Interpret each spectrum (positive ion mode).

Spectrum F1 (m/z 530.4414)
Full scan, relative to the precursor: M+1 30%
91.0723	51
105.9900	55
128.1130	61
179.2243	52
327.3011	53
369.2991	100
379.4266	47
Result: Ion formula probably C30H60NO6+. Retention 5.0 min. CE 23.

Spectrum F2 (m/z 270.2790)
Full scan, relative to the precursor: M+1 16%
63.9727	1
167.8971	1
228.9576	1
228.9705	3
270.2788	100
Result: Ion formula probably C17H36NO+. This scan alone may not settle the call. Retention 5.2 min. CE 23.

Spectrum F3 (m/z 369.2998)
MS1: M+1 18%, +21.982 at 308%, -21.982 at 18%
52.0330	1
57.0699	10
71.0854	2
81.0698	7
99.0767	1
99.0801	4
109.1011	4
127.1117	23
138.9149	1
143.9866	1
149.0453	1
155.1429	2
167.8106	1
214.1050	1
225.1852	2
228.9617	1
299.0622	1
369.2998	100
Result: Ion formula probably C22H41O4+. Retention 5.3 min. CE 23.
Peak formulas, by exact mass: 369.2998 = precursor; 225.1852 = C14H25O2+; 155.1429 = C10H19O+; 127.1117 = C8H15O+; 109.1011 = C8H13+; 99.0801 = C6H11O+; 81.0698 = C6H9+; 71.0854 = C5H11+; 57.0699 = C4H9+

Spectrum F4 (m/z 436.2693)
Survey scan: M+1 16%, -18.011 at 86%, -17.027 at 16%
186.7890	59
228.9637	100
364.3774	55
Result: Ion formula probably C24H38NO6+. This scan alone may not settle the call. Some main peaks are unassigned, so the spectrum may be mixed. Retention 5.1 min. CE 23.

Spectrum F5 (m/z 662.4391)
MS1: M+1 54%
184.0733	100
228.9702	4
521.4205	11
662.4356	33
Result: Ion formula probably C34H65NO9P+. Retention 5.2 min. CE 23.
Peak formulas, by exact mass: 662.4356 = precursor; 521.4205 = C32H57O5+; 184.0733 = C5H15NO4P+

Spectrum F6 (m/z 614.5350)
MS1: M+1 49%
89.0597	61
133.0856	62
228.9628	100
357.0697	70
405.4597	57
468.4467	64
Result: The ion is C36H72NO6+. This scan alone may not settle the call. Some main peaks are unassigned, so the spectrum may be mixed. Retention 5.2 min. CE 23.

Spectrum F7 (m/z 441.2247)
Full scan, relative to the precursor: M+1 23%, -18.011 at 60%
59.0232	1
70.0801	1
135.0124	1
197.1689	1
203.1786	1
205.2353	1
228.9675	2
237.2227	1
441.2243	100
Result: Ion formula probably C24H34NaO6+. Another ion of the same compound would help confirm this. Retention 5.1 min. CE 23.

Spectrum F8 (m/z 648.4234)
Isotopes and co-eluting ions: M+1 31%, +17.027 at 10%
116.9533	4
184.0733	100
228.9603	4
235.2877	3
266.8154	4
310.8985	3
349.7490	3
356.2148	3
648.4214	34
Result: Ion formula probably C33H63NO9P+. Retention 5.0 min. CE 23.
Peak formulas, by exact mass: 648.4214 = precursor; 184.0733 = C5H15NO4P+

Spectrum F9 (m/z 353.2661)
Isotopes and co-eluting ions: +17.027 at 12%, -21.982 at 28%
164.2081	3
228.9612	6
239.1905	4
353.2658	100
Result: Ion formula probably C19H38NaO4+. Another ion of the same compound would help confirm this. Retention 5.0 min. CE 23.

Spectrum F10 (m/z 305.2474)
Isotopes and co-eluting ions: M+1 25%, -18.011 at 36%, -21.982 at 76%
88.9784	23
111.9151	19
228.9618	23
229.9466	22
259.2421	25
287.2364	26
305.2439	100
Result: The ion is C20H33O2+. Retention 5.2 min. CE 23.

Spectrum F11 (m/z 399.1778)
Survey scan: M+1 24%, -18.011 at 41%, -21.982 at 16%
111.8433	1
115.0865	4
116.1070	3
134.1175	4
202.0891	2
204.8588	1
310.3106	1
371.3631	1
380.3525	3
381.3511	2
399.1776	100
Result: No annotation. Retention 5.3 min. CE 23.

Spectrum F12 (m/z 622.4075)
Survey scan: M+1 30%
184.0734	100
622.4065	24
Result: Likely the lipid PC 23:1;O (C31H60NO9P, [M+H]+). Retention 5.0 min. CE 23.
Peak formulas, by exact mass: 622.4065 = precursor; 184.0734 = C5H15NO4P+

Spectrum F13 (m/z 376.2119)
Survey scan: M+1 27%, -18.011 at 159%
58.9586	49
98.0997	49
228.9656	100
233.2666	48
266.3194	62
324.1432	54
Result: Ion formula probably C21H30NO5+. This scan alone may not settle the call. Some main peaks are unassigned, so the spectrum may be mixed. Retention 5.2 min. CE 23.

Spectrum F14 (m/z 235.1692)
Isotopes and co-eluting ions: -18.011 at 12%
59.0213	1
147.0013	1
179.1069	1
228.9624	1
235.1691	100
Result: Ion formula probably C15H23O2+. Retention 5.3 min. CE 23.

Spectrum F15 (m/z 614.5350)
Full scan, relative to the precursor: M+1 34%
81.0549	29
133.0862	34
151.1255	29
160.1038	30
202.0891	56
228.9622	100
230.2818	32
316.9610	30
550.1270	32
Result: Ion formula probably C36H72NO6+. This scan alone may not settle the call. Some main peaks are unassigned, so the spectrum may be mixed. Retention 5.1 min. CE 23.

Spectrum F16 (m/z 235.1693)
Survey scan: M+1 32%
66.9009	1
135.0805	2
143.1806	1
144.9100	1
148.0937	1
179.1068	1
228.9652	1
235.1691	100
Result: Ion formula probably C15H23O2+. Retention 5.0 min. CE 23.

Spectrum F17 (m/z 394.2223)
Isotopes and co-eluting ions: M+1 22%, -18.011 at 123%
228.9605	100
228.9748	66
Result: Ion formula probably C21H32NO6+. Another ion of the same compound would help confirm this. Some main peaks are unassigned, so the spectrum may be mixed. Retention 5.1 min. CE 23.

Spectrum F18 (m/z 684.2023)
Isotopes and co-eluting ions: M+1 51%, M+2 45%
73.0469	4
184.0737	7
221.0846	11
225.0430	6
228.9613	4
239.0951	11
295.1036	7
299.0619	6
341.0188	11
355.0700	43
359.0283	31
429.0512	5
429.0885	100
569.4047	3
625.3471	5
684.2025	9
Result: Reads as siloxane background ion. Retention 5.0 min. CE 23.

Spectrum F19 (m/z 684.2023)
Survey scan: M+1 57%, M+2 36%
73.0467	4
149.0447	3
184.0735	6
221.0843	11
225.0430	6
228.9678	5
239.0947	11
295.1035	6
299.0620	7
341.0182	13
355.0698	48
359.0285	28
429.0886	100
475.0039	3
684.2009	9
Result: Reads as siloxane background ion. Retention 5.2 min. CE 23.

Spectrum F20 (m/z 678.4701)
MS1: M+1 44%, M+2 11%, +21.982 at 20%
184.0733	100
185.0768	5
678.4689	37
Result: Likely the lipid PC 27:1;O (C35H68NO9P, [M+H]+). Retention 5.1 min. CE 23.
Peak formulas, by exact mass: 678.4689 = precursor; 184.0733 = C5H15NO4P+

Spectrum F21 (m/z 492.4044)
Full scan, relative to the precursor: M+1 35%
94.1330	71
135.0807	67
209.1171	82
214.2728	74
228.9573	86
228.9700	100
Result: Ion formula probably C30H54NO4+. This scan alone may not settle the call. Some main peaks are unassigned, so the spectrum may be mixed. Retention 5.0 min. CE 23.

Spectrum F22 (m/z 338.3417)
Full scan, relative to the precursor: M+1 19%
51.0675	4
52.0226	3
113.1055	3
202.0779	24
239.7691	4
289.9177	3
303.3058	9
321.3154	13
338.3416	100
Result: The ion is C22H44NO+. This scan alone may not settle the call. Retention 5.0 min. CE 23.

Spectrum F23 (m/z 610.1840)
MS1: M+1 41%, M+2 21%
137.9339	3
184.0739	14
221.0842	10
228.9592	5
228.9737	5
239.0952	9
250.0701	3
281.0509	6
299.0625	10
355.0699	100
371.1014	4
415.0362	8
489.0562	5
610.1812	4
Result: Reads as siloxane background ion. Retention 5.0 min. CE 23.

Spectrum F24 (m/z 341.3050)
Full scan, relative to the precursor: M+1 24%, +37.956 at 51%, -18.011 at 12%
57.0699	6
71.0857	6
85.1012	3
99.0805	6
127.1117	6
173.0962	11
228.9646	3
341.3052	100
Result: The ion is C21H41O3+. Retention 5.3 min. CE 23.
Peak formulas, by exact mass: 341.3052 = precursor; 127.1117 = C8H15O+; 99.0805 = C6H11O+; 85.1012 = C6H13+; 71.0857 = C5H11+; 57.0699 = C4H9+

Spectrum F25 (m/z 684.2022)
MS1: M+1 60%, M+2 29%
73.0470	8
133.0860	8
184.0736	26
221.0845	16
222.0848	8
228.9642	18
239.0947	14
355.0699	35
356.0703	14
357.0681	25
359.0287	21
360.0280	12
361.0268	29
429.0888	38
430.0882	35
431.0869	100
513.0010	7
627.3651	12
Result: Reads as siloxane background ion. This scan alone may not settle the call. Retention 5.2 min. CE 23.

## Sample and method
Organism: Homo sapiens
Instrument: Thermo Orbitrap Exploris 240
Preparation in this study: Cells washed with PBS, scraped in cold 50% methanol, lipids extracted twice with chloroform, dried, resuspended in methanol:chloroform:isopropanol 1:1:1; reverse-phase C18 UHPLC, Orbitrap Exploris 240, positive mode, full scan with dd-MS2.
Sample metadata: treatment: mock infection; material: cultured fibroblast cells; strain: HFF-hTERT fibroblasts; time: 72 hours post infection
Data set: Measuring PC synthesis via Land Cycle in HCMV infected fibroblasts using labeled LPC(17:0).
